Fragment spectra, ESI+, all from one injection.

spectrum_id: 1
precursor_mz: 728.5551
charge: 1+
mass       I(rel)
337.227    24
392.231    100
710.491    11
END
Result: Tentative composition C41H79NO7P+. Class: Glycerophospholipids. This scan alone may not settle the call. Retention 21.8 min.

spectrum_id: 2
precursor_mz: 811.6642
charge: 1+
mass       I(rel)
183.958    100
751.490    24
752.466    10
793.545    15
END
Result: Tentative composition C47H92N2O6P+. This ion alone may not settle the call. Much of the strong signal is not assigned to this ion. Retention 22.3 min.

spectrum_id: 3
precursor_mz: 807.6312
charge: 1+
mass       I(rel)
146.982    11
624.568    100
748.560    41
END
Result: A weak lead: SM 40:2;O2, C45H89N2O6P, [M+Na]+. Retention 22.0 min.

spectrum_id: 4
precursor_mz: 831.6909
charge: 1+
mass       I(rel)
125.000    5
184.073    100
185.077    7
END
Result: Fragments: 184.073 C5H15NO4P+, 125.000 C2H6O4P+. Ion C47H96N2O7P+, likely [M+H]+ of C47H95N2O7P; structure open. Retention 22.3 min.

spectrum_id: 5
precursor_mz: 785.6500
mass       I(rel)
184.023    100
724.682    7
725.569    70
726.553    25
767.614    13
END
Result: Tentative composition C45H90N2O6P+. Retention 22.3 min.

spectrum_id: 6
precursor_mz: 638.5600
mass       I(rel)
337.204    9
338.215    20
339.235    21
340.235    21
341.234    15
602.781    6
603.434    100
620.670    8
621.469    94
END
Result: Likely inorganic or metal-containing ion. This scan alone may not settle the call. Retention 22.3 min.

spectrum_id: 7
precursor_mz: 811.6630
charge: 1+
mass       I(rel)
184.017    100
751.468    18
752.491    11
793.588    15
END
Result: Ion formula C47H92N2O6P+; adduct and structure open. This scan alone may not settle the call. Retention 21.9 min.

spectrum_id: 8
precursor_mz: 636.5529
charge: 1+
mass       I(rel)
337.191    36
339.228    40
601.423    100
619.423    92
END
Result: Tentative composition C39H74NO5+. This scan alone may not settle the call. Much of the strong signal is not assigned to this ion. Retention 22.3 min.

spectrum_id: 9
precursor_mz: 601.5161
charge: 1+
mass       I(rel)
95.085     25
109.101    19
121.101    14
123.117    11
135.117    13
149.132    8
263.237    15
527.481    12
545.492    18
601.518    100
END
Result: Fragment formulas: 545.492 C36H65O3+, 263.237 C18H31O+, 109.101 C8H13+, 95.085 C7H11+. Tentative composition C39H69O4+. Retention 22.2 min.

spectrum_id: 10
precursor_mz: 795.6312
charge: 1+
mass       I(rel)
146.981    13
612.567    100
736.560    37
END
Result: Main product ions: 736.560 C41H80NNaO6P+, 146.981 C2H5NaO4P+. Ion C44H89N2NaO6P+, likely [M+Na]+ of C44H89N2O6P; structure open. Class: Sphingolipids. Retention 22.5 min.

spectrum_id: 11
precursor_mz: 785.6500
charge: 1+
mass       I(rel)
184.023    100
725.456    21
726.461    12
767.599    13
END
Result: Tentative composition C45H90N2O6P+. Retention 21.7 min.

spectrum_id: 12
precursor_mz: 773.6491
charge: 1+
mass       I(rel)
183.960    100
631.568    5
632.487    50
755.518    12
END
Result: Tentative composition C44H90N2O6P+. Much of the strong signal is not assigned to this ion. Retention 22.3 min.

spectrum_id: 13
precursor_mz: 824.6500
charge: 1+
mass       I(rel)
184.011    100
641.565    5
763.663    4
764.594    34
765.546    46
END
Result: Tentative composition C48H91NO7P+. This scan alone may not settle the call. Much of the strong signal is not assigned to this ion. Retention 22.4 min.

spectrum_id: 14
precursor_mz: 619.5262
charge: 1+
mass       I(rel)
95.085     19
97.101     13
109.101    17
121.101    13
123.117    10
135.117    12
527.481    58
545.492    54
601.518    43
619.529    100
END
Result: Main product ions: 601.518 C39H69O4+, 545.492 C36H65O3+, 527.481 C36H63O2+, 95.085 C7H11+. Ion C39H71O5+, likely [M+H]+ of C39H70O5; structure open. Retention 22.2 min.

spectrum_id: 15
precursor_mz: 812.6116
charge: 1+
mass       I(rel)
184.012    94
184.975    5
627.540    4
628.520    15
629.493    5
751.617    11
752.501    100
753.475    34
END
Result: Tentative composition C46H87NO8P+. This scan alone may not settle the call. Much of the strong signal is not assigned to this ion. Retention 21.7 min.

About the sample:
Species: Homo sapiens
MS platform: LTQ Velos ETD
Run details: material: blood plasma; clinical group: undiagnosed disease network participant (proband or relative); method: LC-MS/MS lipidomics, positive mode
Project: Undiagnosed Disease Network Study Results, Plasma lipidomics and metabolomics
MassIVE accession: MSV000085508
